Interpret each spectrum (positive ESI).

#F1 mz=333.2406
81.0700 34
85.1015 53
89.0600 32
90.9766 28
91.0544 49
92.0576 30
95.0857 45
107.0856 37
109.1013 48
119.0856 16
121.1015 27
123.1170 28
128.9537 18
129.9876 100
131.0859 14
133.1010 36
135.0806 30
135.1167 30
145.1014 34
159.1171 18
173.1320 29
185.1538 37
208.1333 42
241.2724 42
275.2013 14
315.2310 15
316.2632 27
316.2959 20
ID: Neutral losses: H2O to 315.2310. Small ions: 109.1013 C8H13+, 91.0544 C7H7+, 85.1015 C6H13+. Possible markers: 91.0544 (benzyl or tropylium). Retention time: 645 s.

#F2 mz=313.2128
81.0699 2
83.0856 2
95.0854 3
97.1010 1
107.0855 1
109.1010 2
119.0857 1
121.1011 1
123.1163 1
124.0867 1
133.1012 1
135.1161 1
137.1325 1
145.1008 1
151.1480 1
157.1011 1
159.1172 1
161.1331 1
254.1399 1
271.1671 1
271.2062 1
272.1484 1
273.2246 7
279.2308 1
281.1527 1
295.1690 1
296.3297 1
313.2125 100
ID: Neutral losses: C3H6 to 271.1671. C19H30NaO2+; most likely C19H30O2 as [M+Na]+. No structure assigned. This ion alone may not settle the call. Retention time: 646 s.

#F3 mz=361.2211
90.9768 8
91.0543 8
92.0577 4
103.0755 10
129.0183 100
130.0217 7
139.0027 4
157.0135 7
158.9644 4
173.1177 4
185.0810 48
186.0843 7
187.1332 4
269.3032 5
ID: Fragments: 185.0810 C9H13O4+, 129.0183 C5H5O4+, 103.0755 C5H11O2+, 91.0543 C7H7+. [M+H]+ of C18H32O7, probably Tributyl citrate, CCCCOC(=O)CC(O)(CC(=O)OCCCC)C(=O)OCCCC. Class: Carboxylic acids and derivatives. Retention time: 647 s.
Ranked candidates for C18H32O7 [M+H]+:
- 0.74 Tributyl citrate, CCCCOC(=O)CC(O)(CC(=O)OCCCC)C(=O)OCCCC
- 0.06 tris(2-methylpropyl) 2-hydroxypropane-1,2,3-tricarboxylate, CC(C)COC(=O)CC(O)(CC(=O)OCC(C)C)C(=O)OCC(C)C
- 0.05 dibutyl 2-(1-butylperoxyethenyl)-2-hydroxybutanedioate, C=C(OOCCCC)C(O)(CC(=O)OCCCC)C(=O)OCCCC
- 0.15 not listed

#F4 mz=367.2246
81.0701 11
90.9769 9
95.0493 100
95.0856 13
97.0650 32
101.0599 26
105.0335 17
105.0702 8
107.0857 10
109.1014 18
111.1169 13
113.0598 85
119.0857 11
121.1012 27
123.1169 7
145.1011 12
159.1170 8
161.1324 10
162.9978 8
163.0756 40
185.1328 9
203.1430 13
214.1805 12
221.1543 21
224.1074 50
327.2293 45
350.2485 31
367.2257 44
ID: Small ions: 121.1012 C9H13+, 111.1169 C8H15+, 109.1014 C8H13+. Retention time: 649 s.

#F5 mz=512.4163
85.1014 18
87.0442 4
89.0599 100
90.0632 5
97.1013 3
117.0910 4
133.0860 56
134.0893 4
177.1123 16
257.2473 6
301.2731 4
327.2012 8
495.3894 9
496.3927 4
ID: Peaks explained: 177.1123 C8H17O4+, 133.0860 C6H13O3+, 89.0599 C4H9O2+, 85.1014 C6H13+. Likely Dodecylheptaglycol, CCCCCCCCCCCCOCCOCCOCCOCCOCCOCCOCCO or a close isomer (C26H54O8, [M+NH4]+). Class: Organooxygen compounds. Retention time: 652 s.
Ranked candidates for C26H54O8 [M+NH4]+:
- 0.70 Dodecylheptaglycol, CCCCCCCCCCCCOCCOCCOCCOCCOCCOCCOCCO
- 0.30 not listed

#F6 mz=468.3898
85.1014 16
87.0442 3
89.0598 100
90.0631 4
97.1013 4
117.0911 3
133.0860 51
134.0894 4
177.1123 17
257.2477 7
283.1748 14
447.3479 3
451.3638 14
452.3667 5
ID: Neutral losses: NH3 to 451.3638. C24H54NO7+; most likely C24H50O7 as [M+NH4]+. No structure assigned. Class: Organooxygen compounds. Retention time: 652 s.
Ranked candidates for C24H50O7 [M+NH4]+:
- 0.38 Hexaethylene glycol monododecyl ether, CCCCCCCCCCCCOCCOCCOCCOCCOCCOCCO
- 0.05 CCCCCCCCCCC(C)OCCOCCOCCOCCOCCOCCO (in silico)
- 0.57 not listed

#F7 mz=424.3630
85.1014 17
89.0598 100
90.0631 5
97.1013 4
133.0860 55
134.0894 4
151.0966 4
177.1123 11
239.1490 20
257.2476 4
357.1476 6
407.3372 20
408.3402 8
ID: Neutral losses: NH3 to 407.3372. Fragment formulas: 407.3372 C22H47O6+, 239.1490 C10H23O6+, 151.0966 C6H15O4+, 85.1014 C6H13+. Likely Laureth-5, CCCCCCCCCCCCOCCOCCOCCOCCOCCO or a close isomer (C22H46O6, [M+NH4]+). Class: Organooxygen compounds. Retention time: 653 s.
Ranked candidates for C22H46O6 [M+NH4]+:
- 0.82 Laureth-5, CCCCCCCCCCCCOCCOCCOCCOCCOCCO
- 0.18 not listed

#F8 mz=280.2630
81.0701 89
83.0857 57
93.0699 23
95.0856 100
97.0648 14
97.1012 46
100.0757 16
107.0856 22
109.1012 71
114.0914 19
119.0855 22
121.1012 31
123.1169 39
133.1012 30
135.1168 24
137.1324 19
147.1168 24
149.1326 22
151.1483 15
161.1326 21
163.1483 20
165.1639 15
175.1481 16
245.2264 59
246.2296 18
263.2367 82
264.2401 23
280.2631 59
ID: Neutral losses: NH3 to 263.2367, H2O + NH3 to 245.2264. Assigned ions: 263.2367 C18H31O+, 109.1012 C8H13+, 95.0856 C7H11+, 81.0701 C6H9+. Likely the lipid FA 18:2 amide (C18H33NO, [M+H]+). Retention time: 655 s.

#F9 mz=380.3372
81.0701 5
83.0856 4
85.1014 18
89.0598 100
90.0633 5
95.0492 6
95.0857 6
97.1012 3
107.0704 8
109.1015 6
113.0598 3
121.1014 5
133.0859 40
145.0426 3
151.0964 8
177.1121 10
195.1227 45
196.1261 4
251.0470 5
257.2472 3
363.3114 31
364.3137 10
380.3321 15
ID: Neutral losses: NH3 to 363.3114. Fragments: 363.3114 C20H43O5+, 195.1227 C8H19O5+, 151.0964 C6H15O4+, 85.1014 C6H13+. Likely 3,6,9,12-Tetraoxatetracosan-1-ol, CCCCCCCCCCCCOCCOCCOCCOCCO or a close isomer (C20H42O5, [M+NH4]+). Class: Organooxygen compounds. Retention time: 655 s.
Ranked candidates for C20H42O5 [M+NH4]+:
- 0.80 3,6,9,12-Tetraoxatetracosan-1-ol, CCCCCCCCCCCCOCCOCCOCCOCCO
- 0.06 2-[2-[2-[2-(3-methylundecoxy)ethoxy]ethoxy]ethoxy]ethanol, CCCCCCCCC(C)CCOCCOCCOCCOCCO
- 0.14 not listed

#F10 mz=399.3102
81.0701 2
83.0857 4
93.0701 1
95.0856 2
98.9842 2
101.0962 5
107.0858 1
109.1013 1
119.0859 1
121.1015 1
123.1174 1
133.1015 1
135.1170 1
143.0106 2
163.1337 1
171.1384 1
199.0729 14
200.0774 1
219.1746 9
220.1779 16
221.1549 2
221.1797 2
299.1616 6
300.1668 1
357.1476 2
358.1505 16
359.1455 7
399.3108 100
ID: Small ions: 95.0856 C7H11+, 83.0857 C6H11+, 81.0701 C6H9+. Retention time: 657 s.

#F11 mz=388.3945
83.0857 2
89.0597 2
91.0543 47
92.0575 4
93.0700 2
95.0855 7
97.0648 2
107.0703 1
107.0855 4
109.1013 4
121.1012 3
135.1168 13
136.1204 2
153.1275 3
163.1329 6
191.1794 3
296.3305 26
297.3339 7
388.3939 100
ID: Likely N-Benzyldimethylstearyl ammonium, CCCCCCCCCCCCCCCCCC[N+](C)(C)Cc1ccccc1 or a close isomer (C27H50N, [M]+). Class: Benzene and substituted derivatives. Retention time: 660 s.
Ranked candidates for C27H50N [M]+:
- 0.87 N-Benzyldimethylstearyl ammonium, CCCCCCCCCCCCCCCCCC[N+](C)(C)Cc1ccccc1
- 0.13 not listed

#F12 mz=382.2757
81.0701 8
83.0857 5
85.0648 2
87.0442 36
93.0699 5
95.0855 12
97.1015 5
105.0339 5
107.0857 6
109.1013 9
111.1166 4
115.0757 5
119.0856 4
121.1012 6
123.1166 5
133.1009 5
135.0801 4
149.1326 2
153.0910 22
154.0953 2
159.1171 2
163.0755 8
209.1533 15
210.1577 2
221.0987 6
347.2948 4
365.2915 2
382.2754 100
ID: Ranked ion formulas (unconfirmed): C25H36NO2+ (92% of fragment height); C22H40NO2S+ (92% of fragment height). Under C25H36NO2+: main product ions: 153.0910 C9H13O2+, 87.0442 C4H7O2+. Retention time: 660 s.

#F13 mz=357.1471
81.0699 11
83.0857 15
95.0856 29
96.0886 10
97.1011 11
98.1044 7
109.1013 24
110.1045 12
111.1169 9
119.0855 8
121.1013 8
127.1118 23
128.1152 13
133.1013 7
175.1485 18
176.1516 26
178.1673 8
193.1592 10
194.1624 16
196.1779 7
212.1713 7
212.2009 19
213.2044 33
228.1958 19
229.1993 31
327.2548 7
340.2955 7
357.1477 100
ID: Small ions: 109.1013 C8H13+, 95.0856 C7H11+, 83.0857 C6H11+. Retention time: 661 s.

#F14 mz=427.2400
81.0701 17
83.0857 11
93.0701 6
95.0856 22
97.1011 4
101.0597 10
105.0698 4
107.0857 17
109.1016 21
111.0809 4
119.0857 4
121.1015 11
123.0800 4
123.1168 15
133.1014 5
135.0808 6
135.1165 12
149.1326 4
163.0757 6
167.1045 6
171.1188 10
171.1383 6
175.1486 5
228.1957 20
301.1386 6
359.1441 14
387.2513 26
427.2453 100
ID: Small ions: 109.1016 C8H13+, 107.0857 C8H11+, 95.0856 C7H11+. Retention time: 662 s.

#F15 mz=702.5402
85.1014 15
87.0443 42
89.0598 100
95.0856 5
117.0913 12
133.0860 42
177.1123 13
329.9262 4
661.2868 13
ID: Peaks explained: 133.0860 C6H13O3+, 89.0598 C4H9O2+. C35H76NO12+; most likely C35H72O12 as [M+NH4]+. No structure assigned. Retention time: 662 s.
Ranked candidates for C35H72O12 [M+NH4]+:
- 0.47 CCCCCCCCCCCCCOCCOCCOCCOCCOCCOCCOCCOCCOCCOCCOCCO
- 0.04 CC(C)CCCCCCCCCCOCCOCCOCCOCCOCCOCCOCCOCCOCCOCCOCCO
- 0.49 not listed

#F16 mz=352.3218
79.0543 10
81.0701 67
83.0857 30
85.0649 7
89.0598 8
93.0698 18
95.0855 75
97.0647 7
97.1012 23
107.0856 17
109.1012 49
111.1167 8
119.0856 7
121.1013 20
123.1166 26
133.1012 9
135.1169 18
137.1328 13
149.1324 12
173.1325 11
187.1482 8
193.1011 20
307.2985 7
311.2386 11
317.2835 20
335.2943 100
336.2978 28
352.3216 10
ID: Neutral losses: NH3 to 335.2943, H2O + NH3 to 317.2835. Tentatively the lipid FA 22:3 (C22H38O2, [M+NH4]+). Retention time: 663 s.

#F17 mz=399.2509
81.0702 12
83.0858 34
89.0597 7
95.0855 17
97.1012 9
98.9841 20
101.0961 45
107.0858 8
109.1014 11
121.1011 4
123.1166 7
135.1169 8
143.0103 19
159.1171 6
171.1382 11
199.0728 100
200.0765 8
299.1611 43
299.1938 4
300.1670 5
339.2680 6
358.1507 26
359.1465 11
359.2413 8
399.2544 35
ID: [M+H]+ of C18H39O7P; best candidate, uncertain: Tri(butoxyethyl)phosphate, CCCCOCCOP(=O)(OCCOCCCC)OCCOCCCC. Class: Organic phosphoric acids and derivatives. Retention time: 663 s.
Ranked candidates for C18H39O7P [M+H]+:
- 0.69 Tri(butoxyethyl)phosphate, CCCCOCCOP(=O)(OCCOCCCC)OCCOCCCC
- 0.31 not listed

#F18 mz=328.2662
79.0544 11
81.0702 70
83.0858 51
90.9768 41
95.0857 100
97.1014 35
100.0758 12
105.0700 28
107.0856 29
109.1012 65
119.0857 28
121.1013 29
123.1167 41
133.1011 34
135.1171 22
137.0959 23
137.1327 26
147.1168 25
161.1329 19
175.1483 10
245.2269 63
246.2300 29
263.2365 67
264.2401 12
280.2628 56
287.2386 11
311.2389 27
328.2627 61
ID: Neutral losses: NH3 to 311.2389, CH4S to 280.2628. Ranked ion formulas (unconfirmed): C19H38NOS+ (91% of fragment height). Top candidate: [M+H]+ of C19H37NOS. Under C19H38NOS+: peaks explained: 263.2365 C18H31O+, 109.1012 C8H13+, 95.0857 C7H11+, 81.0702 C6H9+. Retention time: 664 s.

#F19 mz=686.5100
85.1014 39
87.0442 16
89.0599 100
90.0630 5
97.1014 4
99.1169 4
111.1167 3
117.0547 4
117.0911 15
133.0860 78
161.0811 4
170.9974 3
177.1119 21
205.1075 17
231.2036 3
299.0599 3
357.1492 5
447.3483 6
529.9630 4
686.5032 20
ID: Main product ions: 205.1075 C9H17O5+, 177.1119 C8H17O4+, 133.0860 C6H13O3+, 89.0599 C4H9O2+, 87.0442 C4H7O2+, 85.1014 C6H13+. Tentative composition C34H72NO12+. Retention time: 665 s.
Ranked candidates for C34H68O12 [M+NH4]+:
- 0.30 CCCCCCCCCCCCCOCCOCCOCCOCCOCCOCCOCCOCCOCCOCCC(=O)O
- 0.09 CCCCCCCCCCCCCOCCOCCOCCOCCOCCOCCOCCOCCOCCOCC(=O)OC
- 0.06 CCCCCCCCCCCCCC(=O)OCCOCCOCCOCCOCCOCCOCCOCCOCCOCCO
- 0.55 not listed

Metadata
Source given for the study: environmental samples
Acquired on: Q Exactive
Preparation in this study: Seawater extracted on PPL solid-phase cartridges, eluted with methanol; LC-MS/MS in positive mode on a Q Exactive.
Method: positive mode
Material: seawater dissolved organic matter
Extract: PPL solid-phase extraction
Dataset: Marine DOM Hawaii K-Bay Survey
